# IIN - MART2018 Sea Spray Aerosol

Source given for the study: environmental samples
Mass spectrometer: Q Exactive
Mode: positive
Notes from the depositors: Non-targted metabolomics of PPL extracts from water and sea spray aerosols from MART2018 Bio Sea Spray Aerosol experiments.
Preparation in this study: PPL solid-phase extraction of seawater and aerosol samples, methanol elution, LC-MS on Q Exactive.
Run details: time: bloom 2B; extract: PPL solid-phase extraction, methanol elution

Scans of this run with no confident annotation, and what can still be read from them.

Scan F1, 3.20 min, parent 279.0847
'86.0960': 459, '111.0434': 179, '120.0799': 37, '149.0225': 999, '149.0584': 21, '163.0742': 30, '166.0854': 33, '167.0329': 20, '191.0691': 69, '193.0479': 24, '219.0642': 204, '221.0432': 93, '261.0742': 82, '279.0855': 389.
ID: Mass differences fit C2H4O2 to 219.0642. Fragments with one fitting formula: 111.0434 C6H7O2+, 86.0960 C5H12N+. Commonly read as 86.0960 (leucine or isoleucine immonium), though other structures fit. Tentative formulas, best first: C6H21N2O6P2+, score 0.11. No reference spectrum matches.

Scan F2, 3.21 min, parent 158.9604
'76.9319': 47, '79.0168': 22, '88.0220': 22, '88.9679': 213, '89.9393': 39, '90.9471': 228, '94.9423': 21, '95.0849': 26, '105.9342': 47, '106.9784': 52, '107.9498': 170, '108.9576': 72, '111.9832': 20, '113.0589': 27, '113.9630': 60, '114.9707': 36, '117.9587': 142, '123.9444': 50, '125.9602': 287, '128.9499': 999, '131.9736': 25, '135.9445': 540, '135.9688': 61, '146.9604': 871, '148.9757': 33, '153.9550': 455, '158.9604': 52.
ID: Reads as inorganic or metal-containing ion.

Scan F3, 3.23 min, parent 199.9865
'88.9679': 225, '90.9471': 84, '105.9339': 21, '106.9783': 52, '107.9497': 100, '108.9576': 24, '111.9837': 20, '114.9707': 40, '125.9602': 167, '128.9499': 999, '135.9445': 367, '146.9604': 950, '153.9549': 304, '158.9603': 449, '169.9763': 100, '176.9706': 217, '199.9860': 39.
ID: Reads as inorganic or metal-containing ion.

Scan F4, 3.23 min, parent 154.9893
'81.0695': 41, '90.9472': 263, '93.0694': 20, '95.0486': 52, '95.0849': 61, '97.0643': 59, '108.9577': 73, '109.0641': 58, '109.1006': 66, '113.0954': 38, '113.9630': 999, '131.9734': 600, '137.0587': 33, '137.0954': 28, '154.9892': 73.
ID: Probably not a sample metabolite as such: iron adduct ion, FeC4H7N2O+.

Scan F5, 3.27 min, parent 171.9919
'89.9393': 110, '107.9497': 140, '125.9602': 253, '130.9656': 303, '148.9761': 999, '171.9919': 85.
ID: Reads as inorganic or metal-containing ion.

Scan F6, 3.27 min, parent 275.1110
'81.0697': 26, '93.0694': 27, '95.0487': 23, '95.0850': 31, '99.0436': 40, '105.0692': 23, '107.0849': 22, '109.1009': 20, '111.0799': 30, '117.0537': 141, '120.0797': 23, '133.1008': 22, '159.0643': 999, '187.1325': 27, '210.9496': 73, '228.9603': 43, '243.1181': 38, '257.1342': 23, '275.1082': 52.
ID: Ion formula probably C12H19O7+.
Possible structures for C12H18O7 [M+H]+ (probability): 2,3-diacetyloxypropyl 4-oxopentanoate, CC(=O)CCC(=O)OCC(COC(C)=O)OC(C)=O 0.17; CC(=O)CCC(=O)OC(COC(C)=O)COC(C)=O (in silico) 0.09; something else 0.74
Peak assignments: 117.0537 C5H9O3+; 159.0643 C7H11O4+; 275.1082 C12H19O7+ precursor

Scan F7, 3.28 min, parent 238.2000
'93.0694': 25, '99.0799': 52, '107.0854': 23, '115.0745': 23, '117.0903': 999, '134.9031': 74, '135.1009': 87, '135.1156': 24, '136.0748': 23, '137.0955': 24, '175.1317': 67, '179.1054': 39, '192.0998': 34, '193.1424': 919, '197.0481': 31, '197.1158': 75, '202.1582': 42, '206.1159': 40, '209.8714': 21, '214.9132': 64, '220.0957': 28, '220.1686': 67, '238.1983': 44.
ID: Ion formula probably C11H28NO4+. Class: Organooxygen compounds.
Possible structures for C11H24O4 [M+NH4]+ (probability): 1-[1-(1-ethoxypropan-2-yloxy)propan-2-yloxy]propan-2-ol, CCOCC(C)OCC(C)OCC(C)O 0.12; 3-[3-(3-ethoxypropoxy)propoxy]propan-1-ol, CCOCCCOCCCOCCCO 0.05; something else 0.83
Peak assignments: 99.0799 C6H11O+; 117.0903 C6H13O2+; 135.1009 C6H15O3+; 175.1317 C9H19O3+ (C2H9NO lost); 193.1424 C9H21O4+ (C2H7N lost); 238.1983 C11H28NO4+ precursor

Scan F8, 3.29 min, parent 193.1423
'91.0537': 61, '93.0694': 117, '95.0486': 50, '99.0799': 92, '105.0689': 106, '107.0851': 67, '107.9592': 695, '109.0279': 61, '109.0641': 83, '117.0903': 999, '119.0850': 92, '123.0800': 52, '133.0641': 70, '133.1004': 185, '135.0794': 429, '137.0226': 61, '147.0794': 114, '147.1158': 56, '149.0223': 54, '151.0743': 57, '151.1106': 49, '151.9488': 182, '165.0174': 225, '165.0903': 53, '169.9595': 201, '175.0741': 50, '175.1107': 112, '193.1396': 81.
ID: Likely formula C9H20O4 ([M+H]+, ion C9H21O4+).

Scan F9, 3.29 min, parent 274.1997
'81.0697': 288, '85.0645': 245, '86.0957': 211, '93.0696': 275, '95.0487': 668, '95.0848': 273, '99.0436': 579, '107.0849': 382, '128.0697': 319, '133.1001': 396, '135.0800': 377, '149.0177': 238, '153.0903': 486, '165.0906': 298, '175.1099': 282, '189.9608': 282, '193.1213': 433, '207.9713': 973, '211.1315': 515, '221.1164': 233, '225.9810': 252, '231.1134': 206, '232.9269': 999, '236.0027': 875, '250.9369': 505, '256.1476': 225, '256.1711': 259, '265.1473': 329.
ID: Ion formula probably C14H28NO4+. This scan alone may not settle the call.

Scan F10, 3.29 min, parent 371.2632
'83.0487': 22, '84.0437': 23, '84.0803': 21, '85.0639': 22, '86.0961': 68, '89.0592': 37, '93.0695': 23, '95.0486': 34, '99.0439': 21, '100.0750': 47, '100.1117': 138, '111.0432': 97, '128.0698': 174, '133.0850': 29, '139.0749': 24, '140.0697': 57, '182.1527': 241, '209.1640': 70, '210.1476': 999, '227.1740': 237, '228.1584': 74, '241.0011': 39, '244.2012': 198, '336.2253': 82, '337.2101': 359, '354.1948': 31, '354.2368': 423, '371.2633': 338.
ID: Likely N'-[6-[(6-amino-6-oxohexanoyl)amino]hexyl]hexanediamide, NC(=O)CCCCC(=O)NCCCCCCNC(=O)CCCCC(N)=O (C18H34N4O4, [M+H]+).
Possible structures for C18H34N4O4 [M+H]+ (probability): N'-[6-[(6-amino-6-oxohexanoyl)amino]hexyl]hexanediamide, NC(=O)CCCCC(=O)NCCCCCCNC(=O)CCCCC(N)=O 0.75; something else 0.25
Peak assignments: 86.0961 C5H12N+; 100.0750 C5H10NO+; 100.1117 C6H14N+; 111.0432 C6H7O2+; 128.0698 C6H10NO2+; 140.0697 C7H10NO2+; 182.1527 C11H20NO+; 209.1640 C12H21N2O+; 210.1476 C12H20NO2+; 227.1740 C12H23N2O2+; 228.1584 C12H22NO3+; 244.2012 C12H26N3O2+; 336.2253 C18H30N3O3+ (H2O + NH3 lost); 354.2368 C18H32N3O4+ (NH3 lost); 371.2633 C18H35N4O4+ precursor

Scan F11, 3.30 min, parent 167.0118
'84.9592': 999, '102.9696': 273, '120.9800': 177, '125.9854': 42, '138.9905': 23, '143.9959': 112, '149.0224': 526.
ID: Reads as inorganic or metal-containing ion.

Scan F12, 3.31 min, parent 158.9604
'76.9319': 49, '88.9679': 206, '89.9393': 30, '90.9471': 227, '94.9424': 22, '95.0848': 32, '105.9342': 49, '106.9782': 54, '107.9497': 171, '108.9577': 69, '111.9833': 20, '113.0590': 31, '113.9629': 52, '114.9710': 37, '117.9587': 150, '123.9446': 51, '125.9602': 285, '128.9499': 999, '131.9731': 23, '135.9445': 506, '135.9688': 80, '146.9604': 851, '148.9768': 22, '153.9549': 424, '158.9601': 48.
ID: Reads as inorganic or metal-containing ion.

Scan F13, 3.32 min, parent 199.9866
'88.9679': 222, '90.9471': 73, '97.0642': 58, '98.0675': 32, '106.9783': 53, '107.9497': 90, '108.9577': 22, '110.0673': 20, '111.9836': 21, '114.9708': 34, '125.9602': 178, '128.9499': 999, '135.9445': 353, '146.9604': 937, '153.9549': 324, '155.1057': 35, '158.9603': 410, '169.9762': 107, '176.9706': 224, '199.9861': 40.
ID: Reads as inorganic or metal-containing ion.

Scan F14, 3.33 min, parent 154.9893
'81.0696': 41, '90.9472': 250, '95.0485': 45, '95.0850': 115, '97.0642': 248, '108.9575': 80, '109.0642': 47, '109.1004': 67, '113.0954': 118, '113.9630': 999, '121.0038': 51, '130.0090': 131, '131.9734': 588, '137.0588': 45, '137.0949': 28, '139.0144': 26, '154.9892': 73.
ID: Probably not a sample metabolite as such: iron adduct ion, FeC4H7N2O+.

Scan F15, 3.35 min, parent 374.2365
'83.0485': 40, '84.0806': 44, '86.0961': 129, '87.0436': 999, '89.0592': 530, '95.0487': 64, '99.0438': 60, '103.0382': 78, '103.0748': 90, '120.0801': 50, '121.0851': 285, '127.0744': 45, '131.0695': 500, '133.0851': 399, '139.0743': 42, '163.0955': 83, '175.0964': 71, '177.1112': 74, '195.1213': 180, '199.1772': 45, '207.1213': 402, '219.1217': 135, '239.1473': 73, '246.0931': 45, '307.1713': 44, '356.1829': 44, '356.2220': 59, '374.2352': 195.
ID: Likely formula C15H32O9 ([M+NH4]+, ion C15H36NO9+). This scan alone may not settle the call.
Possible structures for C15H32O9 [M+NH4]+ (probability): OCCOCCOCCOCCOCCOCCOCC(O)CO 0.13; something else 0.87
Peak assignments: 83.0485 C5H7O+; 87.0436 C4H7O2+; 89.0592 C4H9O2+; 95.0487 C6H7O+; 99.0438 C5H7O2+; 103.0382 C4H7O3+; 103.0748 C5H11O2+; 121.0851 C5H13O3+; 127.0744 C7H11O2+; 131.0695 C6H11O3+; 133.0851 C6H13O3+; 139.0743 C8H11O2+; 163.0955 C7H15O4+; 177.1112 C8H17O4+; 195.1213 C8H19O5+; 239.1473 C10H23O6+; 374.2352 C15H36NO9+ precursor

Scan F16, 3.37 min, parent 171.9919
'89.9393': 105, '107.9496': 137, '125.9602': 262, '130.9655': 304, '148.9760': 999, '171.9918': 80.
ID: Reads as inorganic or metal-containing ion.

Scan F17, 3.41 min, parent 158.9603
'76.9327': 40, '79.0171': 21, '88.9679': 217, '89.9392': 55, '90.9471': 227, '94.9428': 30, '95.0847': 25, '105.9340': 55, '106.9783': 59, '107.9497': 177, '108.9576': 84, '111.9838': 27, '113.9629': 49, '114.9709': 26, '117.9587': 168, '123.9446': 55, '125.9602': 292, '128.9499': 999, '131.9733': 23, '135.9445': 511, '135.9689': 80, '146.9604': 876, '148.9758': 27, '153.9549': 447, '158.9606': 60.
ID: Reads as inorganic or metal-containing ion.

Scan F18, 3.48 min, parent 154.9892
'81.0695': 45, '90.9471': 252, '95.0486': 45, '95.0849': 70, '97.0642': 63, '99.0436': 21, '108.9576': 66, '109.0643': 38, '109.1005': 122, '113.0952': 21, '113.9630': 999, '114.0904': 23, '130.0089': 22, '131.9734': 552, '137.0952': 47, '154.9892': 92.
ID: Probably not a sample metabolite as such: iron adduct ion, FeC4H7N2O+.

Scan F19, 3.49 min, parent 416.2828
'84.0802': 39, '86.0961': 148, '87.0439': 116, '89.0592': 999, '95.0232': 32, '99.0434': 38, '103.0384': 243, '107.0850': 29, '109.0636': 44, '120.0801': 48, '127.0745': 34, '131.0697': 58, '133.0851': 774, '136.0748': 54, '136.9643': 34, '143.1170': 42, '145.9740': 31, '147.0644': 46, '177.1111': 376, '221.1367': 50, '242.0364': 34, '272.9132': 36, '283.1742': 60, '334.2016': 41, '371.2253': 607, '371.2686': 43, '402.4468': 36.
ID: Likely formula C18H38O9 ([M+NH4]+, ion C18H42NO9+). Class: Organooxygen compounds.
Possible structures for C18H38O9 [M+NH4]+ (probability): 3,6,9,12,15,18,21,24-octaoxahexacosan-1-ol, CCOCCOCCOCCOCCOCCOCCOCCOCCO 0.41; something else 0.59
Peak assignments: 87.0439 C4H7O2+; 89.0592 C4H9O2+; 103.0384 C4H7O3+; 109.0636 C7H9O+; 131.0697 C6H11O3+; 133.0851 C6H13O3+; 147.0644 C6H11O4+; 177.1111 C8H17O4+; 221.1367 C10H21O5+; 283.1742 C12H27O7+; 371.2253 C16H35O9+ (C2H7N lost)
